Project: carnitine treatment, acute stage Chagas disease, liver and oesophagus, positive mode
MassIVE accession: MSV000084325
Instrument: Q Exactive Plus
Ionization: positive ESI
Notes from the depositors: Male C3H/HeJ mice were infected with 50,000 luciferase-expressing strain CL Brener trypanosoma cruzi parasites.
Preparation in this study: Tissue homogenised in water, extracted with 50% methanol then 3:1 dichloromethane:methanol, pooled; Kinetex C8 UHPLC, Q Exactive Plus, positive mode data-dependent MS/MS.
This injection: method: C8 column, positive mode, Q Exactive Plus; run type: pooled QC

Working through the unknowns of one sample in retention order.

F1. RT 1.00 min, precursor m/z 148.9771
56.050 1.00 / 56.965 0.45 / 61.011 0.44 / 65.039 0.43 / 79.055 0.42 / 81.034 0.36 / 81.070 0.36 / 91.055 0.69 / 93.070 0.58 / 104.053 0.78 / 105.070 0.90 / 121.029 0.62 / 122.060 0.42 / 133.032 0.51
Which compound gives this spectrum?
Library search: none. Formula: undetermined.

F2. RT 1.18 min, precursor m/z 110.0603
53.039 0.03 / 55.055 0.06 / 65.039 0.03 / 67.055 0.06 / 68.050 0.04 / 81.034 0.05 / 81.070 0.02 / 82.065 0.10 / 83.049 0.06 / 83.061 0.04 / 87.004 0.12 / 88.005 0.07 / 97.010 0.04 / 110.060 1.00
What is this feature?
C6H8NO+; most likely C6H7NO as [M+H]+. No structure assigned. A better scan would help confirm this.
Annotated peaks: 53.039 C4H5+; 55.055 C4H7+; 65.039 C5H5+; 67.055 C5H7+; 68.050 C4H6N+; 81.034 C5H5O+; 82.065 C5H8N+; 83.049 C5H7O+; 110.060 precursor
Chance of each structure for C6H7NO [M+H]+: 2-aminophenol, Nc1ccccc1O, p=0.05; 2-methyl-4-oxopent-2-enenitrile, CC(=O)C=C(C)C#N, p=0.04; 3-oxocyclopentanecarbonitrile, N#CC1CCC(=O)C1, p=0.03; something else, p=0.88

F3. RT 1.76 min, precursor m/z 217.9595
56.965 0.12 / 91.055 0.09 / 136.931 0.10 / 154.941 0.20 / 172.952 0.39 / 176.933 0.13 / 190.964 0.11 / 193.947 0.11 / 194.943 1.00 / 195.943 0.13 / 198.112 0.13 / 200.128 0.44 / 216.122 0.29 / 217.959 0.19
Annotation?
Reads as inorganic or metal-containing ion. A better scan would help confirm this.
